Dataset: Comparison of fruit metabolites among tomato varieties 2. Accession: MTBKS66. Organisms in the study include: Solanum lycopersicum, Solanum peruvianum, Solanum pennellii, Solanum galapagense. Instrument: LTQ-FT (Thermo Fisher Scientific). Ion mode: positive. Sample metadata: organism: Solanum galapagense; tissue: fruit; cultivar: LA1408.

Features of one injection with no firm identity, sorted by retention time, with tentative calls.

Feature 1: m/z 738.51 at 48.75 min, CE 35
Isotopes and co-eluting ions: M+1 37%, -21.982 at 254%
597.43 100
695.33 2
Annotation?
Tentative composition C41H73NO8P+. A better scan would help confirm this.

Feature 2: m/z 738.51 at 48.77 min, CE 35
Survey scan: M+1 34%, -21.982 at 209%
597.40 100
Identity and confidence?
Tentative composition C41H73NO8P+. A better scan would help confirm this.

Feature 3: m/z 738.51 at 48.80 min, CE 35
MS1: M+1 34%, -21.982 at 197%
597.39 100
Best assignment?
Tentative composition C41H73NO8P+. A better scan would help confirm this.

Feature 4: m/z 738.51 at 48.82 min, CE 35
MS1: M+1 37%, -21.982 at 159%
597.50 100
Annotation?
Tentative composition C41H73NO8P+. A better scan would help confirm this.

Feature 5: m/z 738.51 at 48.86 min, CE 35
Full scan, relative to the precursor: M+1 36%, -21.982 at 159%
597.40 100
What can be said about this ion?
Tentative composition C41H73NO8P+. A better scan would help confirm this.

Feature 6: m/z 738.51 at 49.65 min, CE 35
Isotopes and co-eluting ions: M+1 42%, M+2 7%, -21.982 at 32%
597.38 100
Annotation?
Tentative composition C41H73NO8P+. A better scan would help confirm this.

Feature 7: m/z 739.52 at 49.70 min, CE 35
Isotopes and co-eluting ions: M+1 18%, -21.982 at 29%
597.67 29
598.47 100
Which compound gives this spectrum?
Tentative composition C41H73NO8P+. What was isolated is the M+1 isotope of that ion.

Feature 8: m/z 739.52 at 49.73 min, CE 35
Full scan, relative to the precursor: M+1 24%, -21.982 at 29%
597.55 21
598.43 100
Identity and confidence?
Tentative composition C41H73NO8P+. What was isolated is the M+1 isotope of that ion.

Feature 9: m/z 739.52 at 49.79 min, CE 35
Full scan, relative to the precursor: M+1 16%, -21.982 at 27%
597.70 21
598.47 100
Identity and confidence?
Tentative composition C41H73NO8P+. What was isolated is the M+1 isotope of that ion.

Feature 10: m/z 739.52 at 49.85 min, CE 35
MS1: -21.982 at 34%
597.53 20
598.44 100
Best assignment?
Tentative composition C41H73NO8P+. What was isolated is the M+1 isotope of that ion.

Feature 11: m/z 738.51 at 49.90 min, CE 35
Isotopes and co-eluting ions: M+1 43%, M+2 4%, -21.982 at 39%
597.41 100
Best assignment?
Tentative composition C41H73NO8P+. A better scan would help confirm this.

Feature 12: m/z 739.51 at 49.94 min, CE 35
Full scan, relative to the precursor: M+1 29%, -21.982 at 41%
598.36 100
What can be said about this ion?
Tentative composition C41H73NO8P+. What was isolated is the M+1 isotope of that ion.

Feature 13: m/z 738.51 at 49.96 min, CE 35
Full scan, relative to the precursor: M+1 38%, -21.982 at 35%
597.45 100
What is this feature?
Tentative composition C41H73NO8P+. A better scan would help confirm this.

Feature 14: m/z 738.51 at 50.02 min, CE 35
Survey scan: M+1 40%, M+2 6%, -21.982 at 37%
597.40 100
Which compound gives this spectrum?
Tentative composition C41H73NO8P+. A better scan would help confirm this.

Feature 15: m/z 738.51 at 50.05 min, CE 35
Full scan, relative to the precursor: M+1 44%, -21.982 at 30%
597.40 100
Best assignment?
Tentative composition C41H73NO8P+. A better scan would help confirm this.

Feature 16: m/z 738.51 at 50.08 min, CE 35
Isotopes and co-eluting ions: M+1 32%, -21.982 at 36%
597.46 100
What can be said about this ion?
Tentative composition C41H73NO8P+. A better scan would help confirm this.

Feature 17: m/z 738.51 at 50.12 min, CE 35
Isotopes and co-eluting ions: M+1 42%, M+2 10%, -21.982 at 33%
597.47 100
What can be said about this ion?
Tentative composition C41H73NO8P+. A better scan would help confirm this.

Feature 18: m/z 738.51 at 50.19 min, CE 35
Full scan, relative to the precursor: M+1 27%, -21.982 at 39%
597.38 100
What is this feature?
Tentative composition C41H73NO8P+. A better scan would help confirm this.

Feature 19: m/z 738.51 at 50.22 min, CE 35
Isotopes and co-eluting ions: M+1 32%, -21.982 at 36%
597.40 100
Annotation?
Tentative composition C41H73NO8P+. A better scan would help confirm this.

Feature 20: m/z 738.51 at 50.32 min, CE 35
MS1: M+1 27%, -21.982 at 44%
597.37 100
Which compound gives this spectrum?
Tentative composition C41H73NO8P+. A better scan would help confirm this.

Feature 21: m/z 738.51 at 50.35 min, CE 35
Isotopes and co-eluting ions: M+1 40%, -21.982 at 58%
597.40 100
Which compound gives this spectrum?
Tentative composition C41H73NO8P+. A better scan would help confirm this.

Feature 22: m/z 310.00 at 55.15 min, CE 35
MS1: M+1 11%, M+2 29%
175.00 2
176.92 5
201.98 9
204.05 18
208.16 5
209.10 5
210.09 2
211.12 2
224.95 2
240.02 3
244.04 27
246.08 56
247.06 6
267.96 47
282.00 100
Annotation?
Likely inorganic or metal-containing ion. A better scan would help confirm this.
